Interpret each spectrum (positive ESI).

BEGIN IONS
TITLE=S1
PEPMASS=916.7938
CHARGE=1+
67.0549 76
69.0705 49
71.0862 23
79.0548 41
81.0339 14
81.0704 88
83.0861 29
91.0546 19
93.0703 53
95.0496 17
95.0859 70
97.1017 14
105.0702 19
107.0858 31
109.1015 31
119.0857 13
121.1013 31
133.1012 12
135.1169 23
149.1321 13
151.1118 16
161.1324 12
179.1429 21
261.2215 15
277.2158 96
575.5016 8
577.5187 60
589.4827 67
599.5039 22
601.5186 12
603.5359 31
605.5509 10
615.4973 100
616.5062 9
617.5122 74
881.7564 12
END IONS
Best ion formula, uncertain: C57H106NO7+. Elutes at 4.7 min.
Assigned peaks: 67.0549: C5H7+ | 69.0705: C5H9+ | 71.0862: C5H11+ | 79.0548: C6H7+ | 81.0339: C5H5O+ | 81.0704: C6H9+ | 83.0861: C6H11+ | 91.0546: C7H7+ | 93.0703: C7H9+ | 95.0496: C6H7O+ | 95.0859: C7H11+ | 97.1017: C7H13+ | 105.0702: C8H9+ | 107.0858: C8H11+ | 109.1015: C8H13+ | 119.0857: C9H11+ | 121.1013: C9H13+ | 133.1012: C10H13+ | 135.1169: C10H15+ | 149.1321: C11H17+ | 151.1118: C10H15O+ | 161.1324: C12H17+ | 179.1429: C12H19O+ | 261.2215: C18H29O+ | 577.5187: C37H69O4+ | 589.4827: C37H65O5+ | 599.5039: C39H67O4+ | 601.5186: C39H69O4+ | 603.5359: C39H71O4+ | 605.5509: C39H73O4+

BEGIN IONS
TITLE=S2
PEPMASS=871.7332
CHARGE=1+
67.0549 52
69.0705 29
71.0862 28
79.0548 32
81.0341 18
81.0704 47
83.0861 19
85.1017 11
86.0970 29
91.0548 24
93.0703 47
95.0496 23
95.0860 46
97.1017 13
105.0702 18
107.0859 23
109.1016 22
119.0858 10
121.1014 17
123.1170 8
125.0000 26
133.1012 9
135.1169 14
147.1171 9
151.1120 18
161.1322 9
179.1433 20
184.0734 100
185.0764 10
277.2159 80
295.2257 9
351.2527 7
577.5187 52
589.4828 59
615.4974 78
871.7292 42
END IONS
Low-mass fragments fit 147.1171 C11H15+, 135.1169 C10H15+, 133.1012 C10H13+, 123.1170 C9H15+, 121.1014 C9H13+, 119.0858 C9H11+, 109.1016 C8H13+, 107.0859 C8H11+, 105.0702 C8H9+, 97.1017 C7H13+, 95.0860 C7H11+, 95.0496 C6H7O+, 93.0703 C7H9+, 91.0548 C7H7+, 86.0970 C5H12N+, 85.1017 C6H13+, 83.0861 C6H11+, 81.0704 C6H9+, 81.0341 C5H5O+, 79.0548 C6H7+, 71.0862 C5H11+, 69.0705 C5H9+, 67.0549 C5H7+. Commonly read as 91.0548 (benzyl or tropylium), though other structures fit. Elutes at 4.7 min.

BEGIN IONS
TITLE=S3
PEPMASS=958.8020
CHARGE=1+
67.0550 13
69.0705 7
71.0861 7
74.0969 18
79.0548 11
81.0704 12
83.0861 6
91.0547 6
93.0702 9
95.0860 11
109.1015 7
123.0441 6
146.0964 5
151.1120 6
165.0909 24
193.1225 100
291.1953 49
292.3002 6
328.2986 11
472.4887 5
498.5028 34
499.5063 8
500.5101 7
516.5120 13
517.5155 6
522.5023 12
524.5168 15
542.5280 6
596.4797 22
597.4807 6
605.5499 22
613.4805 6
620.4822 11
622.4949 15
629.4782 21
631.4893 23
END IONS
Low-mass fragments fit 146.0964 C10H12N+, 109.1015 C8H13+, 95.0860 C7H11+, 93.0702 C7H9+, 91.0547 C7H7+, 83.0861 C6H11+, 81.0704 C6H9+, 79.0548 C6H7+, 74.0969 C4H12N+, 71.0861 C5H11+, 69.0705 C5H9+, 67.0550 C5H7+. Elutes at 4.7 min.

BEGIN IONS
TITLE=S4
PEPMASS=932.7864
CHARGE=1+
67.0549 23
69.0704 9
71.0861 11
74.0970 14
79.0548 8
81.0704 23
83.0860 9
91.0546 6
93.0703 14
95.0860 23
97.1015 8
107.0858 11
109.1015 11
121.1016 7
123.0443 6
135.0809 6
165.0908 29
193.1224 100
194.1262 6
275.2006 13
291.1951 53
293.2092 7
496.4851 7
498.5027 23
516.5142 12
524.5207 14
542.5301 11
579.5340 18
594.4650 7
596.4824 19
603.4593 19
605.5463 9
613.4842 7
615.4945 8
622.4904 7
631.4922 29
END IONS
Low-mass fragments fit 135.0809 C9H11O+, 123.0443 C7H7O2+, 121.1016 C9H13+, 109.1015 C8H13+, 107.0858 C8H11+, 97.1015 C7H13+, 95.0860 C7H11+, 93.0703 C7H9+, 91.0546 C7H7+, 83.0860 C6H11+, 81.0704 C6H9+, 79.0548 C6H7+, 74.0970 C4H12N+, 71.0861 C5H11+, 69.0704 C5H9+, 67.0549 C5H7+. Elutes at 4.7 min.

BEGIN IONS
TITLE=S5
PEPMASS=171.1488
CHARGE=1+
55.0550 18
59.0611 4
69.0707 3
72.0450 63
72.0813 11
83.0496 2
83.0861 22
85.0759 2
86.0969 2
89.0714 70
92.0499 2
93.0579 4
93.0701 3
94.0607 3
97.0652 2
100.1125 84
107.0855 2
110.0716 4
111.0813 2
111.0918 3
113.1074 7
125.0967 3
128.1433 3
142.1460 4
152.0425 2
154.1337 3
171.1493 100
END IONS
C9H19N2O+; most likely C9H18N2O as [M+H]+. No structure assigned. Elutes at 4.7 min.
Assigned peaks: 55.0550: C4H7+ | 59.0611: C2H7N2+ | 69.0707: C5H9+ | 72.0450: C3H6NO+ loss of C6H13N | 72.0813: C4H10N+ loss of C5H9NO | 83.0861: C6H11+ loss of C3H8N2O | 89.0714: C3H9N2O+ loss of C6H10 | 100.1125: C6H14N+ loss of C3H5NO | 113.1074: C6H13N2+ loss of C3H6O | 171.1493: C9H19N2O+ (precursor)

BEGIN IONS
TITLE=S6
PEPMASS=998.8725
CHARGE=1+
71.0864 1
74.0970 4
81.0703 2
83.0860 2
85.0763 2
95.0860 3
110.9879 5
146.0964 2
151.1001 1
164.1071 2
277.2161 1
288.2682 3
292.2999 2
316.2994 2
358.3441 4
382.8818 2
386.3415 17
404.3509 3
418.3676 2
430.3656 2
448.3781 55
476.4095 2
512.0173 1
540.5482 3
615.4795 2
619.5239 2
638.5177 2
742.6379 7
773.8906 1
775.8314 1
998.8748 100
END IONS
Low-mass fragments fit 95.0860 C7H11+, 74.0970 C4H12N+. Elutes at 4.8 min.

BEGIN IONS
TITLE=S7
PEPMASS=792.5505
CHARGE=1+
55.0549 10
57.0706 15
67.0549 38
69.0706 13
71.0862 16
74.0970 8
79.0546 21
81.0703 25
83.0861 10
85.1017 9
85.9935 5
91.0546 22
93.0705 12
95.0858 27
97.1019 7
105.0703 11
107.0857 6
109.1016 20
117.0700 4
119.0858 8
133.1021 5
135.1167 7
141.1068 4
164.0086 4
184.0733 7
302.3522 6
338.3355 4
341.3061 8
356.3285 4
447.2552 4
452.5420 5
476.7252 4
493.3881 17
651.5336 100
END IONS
The ion is C45H79NO8P+. Elutes at 4.8 min.
Assigned peaks: 55.0549: C4H7+ | 57.0706: C4H9+ | 67.0549: C5H7+ | 69.0706: C5H9+ | 71.0862: C5H11+ | 74.0970: C4H12N+ | 79.0546: C6H7+ | 81.0703: C6H9+ | 83.0861: C6H11+ | 85.1017: C6H13+ | 91.0546: C7H7+ | 93.0705: C7H9+ | 95.0858: C7H11+ | 97.1019: C7H13+ | 105.0703: C8H9+ | 107.0857: C8H11+ | 109.1016: C8H13+ | 117.0700: C9H9+ | 119.0858: C9H11+ | 133.1021: C10H13+ | 135.1167: C10H15+ | 184.0733: C5H15NO4P+ | 341.3061: C21H41O3+ | 493.3881: C30H53O5+

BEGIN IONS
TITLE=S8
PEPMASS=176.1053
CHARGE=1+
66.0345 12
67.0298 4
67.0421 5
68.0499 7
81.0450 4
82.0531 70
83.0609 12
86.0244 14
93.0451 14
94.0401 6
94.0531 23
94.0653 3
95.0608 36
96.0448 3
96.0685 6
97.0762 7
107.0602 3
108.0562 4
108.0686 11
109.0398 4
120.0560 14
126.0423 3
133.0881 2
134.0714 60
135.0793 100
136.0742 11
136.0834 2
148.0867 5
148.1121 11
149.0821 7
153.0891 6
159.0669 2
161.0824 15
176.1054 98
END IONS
Mass differences fit CO to 148.1121. Low-mass fragments fit 148.1121 C10H14N+, 134.0714 C7H8N3+, 120.0560 C6H6N3+, 97.0762 C5H9N2+, 86.0244 C3H4NO2+, 83.0609 C4H7N2+, 68.0499 C4H6N+, 66.0345 C4H4N+. Elutes at 4.8 min.

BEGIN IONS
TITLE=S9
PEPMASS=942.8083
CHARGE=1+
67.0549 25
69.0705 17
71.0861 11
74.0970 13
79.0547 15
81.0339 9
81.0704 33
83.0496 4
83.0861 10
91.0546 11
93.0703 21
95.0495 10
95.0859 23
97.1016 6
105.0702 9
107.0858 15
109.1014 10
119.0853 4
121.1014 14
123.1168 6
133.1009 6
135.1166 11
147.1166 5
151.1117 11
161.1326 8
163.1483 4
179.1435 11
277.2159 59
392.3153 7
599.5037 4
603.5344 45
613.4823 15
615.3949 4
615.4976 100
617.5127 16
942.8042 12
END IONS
Best ion formula, uncertain: C59H108NO7+. Elutes at 4.8 min.
Assigned peaks: 67.0549: C5H7+ | 69.0705: C5H9+ | 71.0861: C5H11+ | 79.0547: C6H7+ | 81.0339: C5H5O+ | 81.0704: C6H9+ | 83.0861: C6H11+ | 91.0546: C7H7+ | 93.0703: C7H9+ | 95.0495: C6H7O+ | 95.0859: C7H11+ | 97.1016: C7H13+ | 105.0702: C8H9+ | 107.0858: C8H11+ | 109.1014: C8H13+ | 119.0853: C9H11+ | 121.1014: C9H13+ | 123.1168: C9H15+ | 133.1009: C10H13+ | 135.1166: C10H15+ | 147.1166: C11H15+ | 151.1117: C10H15O+ | 161.1326: C12H17+ | 179.1435: C12H19O+ | 277.2159: C18H29O2+ | 603.5344: C39H71O4+ | 613.4823: C39H65O5+ | 615.4976: C39H67O5+ | 942.8042: C59H108NO7+ (precursor)

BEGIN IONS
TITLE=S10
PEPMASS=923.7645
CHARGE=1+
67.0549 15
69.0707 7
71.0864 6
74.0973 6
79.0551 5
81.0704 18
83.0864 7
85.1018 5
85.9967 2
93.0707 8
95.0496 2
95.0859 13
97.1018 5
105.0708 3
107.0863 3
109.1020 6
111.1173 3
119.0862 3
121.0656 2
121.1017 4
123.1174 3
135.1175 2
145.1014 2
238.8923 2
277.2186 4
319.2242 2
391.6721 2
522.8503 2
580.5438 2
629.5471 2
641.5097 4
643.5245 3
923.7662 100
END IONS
Best ion formula, uncertain: C57H104NaO7+. Elutes at 4.8 min.
Assigned peaks: 67.0549: C5H7+ | 69.0707: C5H9+ | 71.0864: C5H11+ | 79.0551: C6H7+ | 81.0704: C6H9+ | 83.0864: C6H11+ | 85.1018: C6H13+ | 93.0707: C7H9+ | 95.0496: C6H7O+ | 95.0859: C7H11+ | 97.1018: C7H13+ | 105.0708: C8H9+ | 107.0863: C8H11+ | 109.1020: C8H13+ | 111.1173: C8H15+ | 119.0862: C9H11+ | 121.0656: C8H9O+ | 121.1017: C9H13+ | 123.1174: C9H15+ | 135.1175: C10H15+ | 145.1014: C11H13+ | 319.2242: C18H32NaO3+ | 923.7662: C57H104NaO7+ (precursor)

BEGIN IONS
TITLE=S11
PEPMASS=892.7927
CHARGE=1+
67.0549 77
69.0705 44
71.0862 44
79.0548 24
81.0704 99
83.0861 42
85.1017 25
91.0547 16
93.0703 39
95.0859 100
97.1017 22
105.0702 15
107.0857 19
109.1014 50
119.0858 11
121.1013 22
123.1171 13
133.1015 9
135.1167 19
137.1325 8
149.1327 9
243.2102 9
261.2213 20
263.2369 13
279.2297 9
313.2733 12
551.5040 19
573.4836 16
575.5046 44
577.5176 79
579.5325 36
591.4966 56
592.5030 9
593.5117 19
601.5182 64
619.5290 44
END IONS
Best ion formula, uncertain: C55H106NO7+. Elutes at 4.8 min.
Assigned peaks: 67.0549: C5H7+ | 69.0705: C5H9+ | 71.0862: C5H11+ | 79.0548: C6H7+ | 81.0704: C6H9+ | 83.0861: C6H11+ | 85.1017: C6H13+ | 91.0547: C7H7+ | 93.0703: C7H9+ | 95.0859: C7H11+ | 97.1017: C7H13+ | 105.0702: C8H9+ | 107.0857: C8H11+ | 109.1014: C8H13+ | 119.0858: C9H11+ | 121.1013: C9H13+ | 123.1171: C9H15+ | 133.1015: C10H13+ | 135.1167: C10H15+ | 137.1325: C10H17+ | 149.1327: C11H17+ | 261.2213: C18H29O+ | 263.2369: C18H31O+ | 313.2733: C19H37O3+ | 551.5040: C35H67O4+ | 575.5046: C37H67O4+ | 619.5290: C39H71O5+

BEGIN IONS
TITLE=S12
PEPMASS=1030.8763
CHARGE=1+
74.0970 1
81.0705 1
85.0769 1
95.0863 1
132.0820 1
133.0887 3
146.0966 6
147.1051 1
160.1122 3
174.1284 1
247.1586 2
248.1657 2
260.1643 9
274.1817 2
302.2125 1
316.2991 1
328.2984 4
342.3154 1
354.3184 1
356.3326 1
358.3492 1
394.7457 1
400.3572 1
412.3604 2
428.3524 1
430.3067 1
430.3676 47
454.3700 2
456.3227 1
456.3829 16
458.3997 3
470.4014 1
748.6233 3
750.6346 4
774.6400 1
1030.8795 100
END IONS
Best ion formula, uncertain: C67H116NO6+. Elutes at 4.8 min.
Assigned peaks: 160.1122: C11H14N+ | 260.1643: C16H22NO2+ | 274.1817: C17H24NO2+ | 412.3604: C28H46NO+ | 430.3676: C28H48NO2+ | 458.3997: C30H52NO2+ | 748.6233: C49H82NO4+ | 1030.8795: C67H116NO6+ (precursor)

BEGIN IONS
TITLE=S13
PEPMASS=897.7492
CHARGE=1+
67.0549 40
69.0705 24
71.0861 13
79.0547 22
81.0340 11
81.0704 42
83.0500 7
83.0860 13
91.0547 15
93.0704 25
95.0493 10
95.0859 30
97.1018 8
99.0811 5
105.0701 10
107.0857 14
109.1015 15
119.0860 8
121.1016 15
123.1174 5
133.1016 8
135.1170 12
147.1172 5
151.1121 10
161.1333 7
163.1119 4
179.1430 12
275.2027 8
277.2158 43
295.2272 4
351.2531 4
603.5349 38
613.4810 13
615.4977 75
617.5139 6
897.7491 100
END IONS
Low-mass fragments fit 161.1333 C12H17+, 151.1121 C10H15O+, 147.1172 C11H15+, 135.1170 C10H15+, 133.1016 C10H13+, 123.1174 C9H15+, 121.1016 C9H13+, 119.0860 C9H11+, 109.1015 C8H13+, 107.0857 C8H11+, 105.0701 C8H9+, 99.0811 C6H11O+, 97.1018 C7H13+, 95.0859 C7H11+, 95.0493 C6H7O+, 93.0704 C7H9+, 91.0547 C7H7+, 83.0860 C6H11+, 83.0500 C5H7O+, 81.0704 C6H9+, 81.0340 C5H5O+, 79.0547 C6H7+, 71.0861 C5H11+, 69.0705 C5H9+, 67.0549 C5H7+. Commonly read as 91.0547 (benzyl or tropylium), though other structures fit. Elutes at 4.8 min.

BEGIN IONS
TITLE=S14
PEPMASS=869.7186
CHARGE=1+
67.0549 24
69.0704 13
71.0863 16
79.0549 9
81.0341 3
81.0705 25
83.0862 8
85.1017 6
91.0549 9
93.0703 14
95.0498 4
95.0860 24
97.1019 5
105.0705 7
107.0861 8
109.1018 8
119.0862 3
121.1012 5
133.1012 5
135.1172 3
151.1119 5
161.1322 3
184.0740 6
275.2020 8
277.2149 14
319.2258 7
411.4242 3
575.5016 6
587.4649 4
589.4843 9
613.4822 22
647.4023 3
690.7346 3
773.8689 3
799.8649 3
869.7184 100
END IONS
Low-mass fragments fit 135.1172 C10H15+, 133.1012 C10H13+, 121.1012 C9H13+, 119.0862 C9H11+, 109.1018 C8H13+, 107.0861 C8H11+, 105.0705 C8H9+, 97.1019 C7H13+, 95.0860 C7H11+, 95.0498 C6H7O+, 93.0703 C7H9+, 91.0549 C7H7+, 85.1017 C6H13+, 83.0862 C6H11+, 81.0705 C6H9+, 81.0341 C5H5O+, 79.0549 C6H7+, 71.0863 C5H11+, 69.0704 C5H9+, 67.0549 C5H7+. Commonly read as 91.0549 (benzyl or tropylium), though other structures fit. Elutes at 4.8 min.

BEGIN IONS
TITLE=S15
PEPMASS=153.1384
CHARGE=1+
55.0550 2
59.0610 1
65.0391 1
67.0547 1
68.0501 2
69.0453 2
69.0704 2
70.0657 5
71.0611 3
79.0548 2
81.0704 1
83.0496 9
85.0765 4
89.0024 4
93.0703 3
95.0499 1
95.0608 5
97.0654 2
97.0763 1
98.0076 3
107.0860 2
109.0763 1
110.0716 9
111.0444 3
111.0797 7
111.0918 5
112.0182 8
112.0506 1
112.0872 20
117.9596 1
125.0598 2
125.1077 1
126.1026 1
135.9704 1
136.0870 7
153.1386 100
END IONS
The ion is C9H17N2+. This ion alone may not settle the call. Elutes at 4.9 min.

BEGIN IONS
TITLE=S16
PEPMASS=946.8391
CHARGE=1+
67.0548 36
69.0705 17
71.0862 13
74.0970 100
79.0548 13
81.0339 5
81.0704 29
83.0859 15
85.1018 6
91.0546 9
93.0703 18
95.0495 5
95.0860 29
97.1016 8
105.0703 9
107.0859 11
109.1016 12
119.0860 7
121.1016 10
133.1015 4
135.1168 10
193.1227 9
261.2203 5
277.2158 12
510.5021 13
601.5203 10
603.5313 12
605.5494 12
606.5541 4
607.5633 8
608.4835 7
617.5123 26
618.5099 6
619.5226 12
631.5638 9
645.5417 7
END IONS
Low-mass fragments fit 135.1168 C10H15+, 121.1016 C9H13+, 119.0860 C9H11+, 109.1016 C8H13+, 107.0859 C8H11+, 105.0703 C8H9+, 97.1016 C7H13+, 95.0860 C7H11+, 93.0703 C7H9+, 91.0546 C7H7+, 85.1018 C6H13+, 83.0859 C6H11+, 81.0704 C6H9+, 81.0339 C5H5O+, 79.0548 C6H7+, 74.0970 C4H12N+, 71.0862 C5H11+, 69.0705 C5H9+, 67.0548 C5H7+. Elutes at 4.9 min.

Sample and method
Mass spectrometer: Q Exactive Plus
Preparation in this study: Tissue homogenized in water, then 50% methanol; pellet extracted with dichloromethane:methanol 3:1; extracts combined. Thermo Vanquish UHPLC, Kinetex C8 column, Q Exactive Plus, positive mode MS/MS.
Run details: method: C8 column, positive mode, Q Exactive Plus; run type: standard
Dataset: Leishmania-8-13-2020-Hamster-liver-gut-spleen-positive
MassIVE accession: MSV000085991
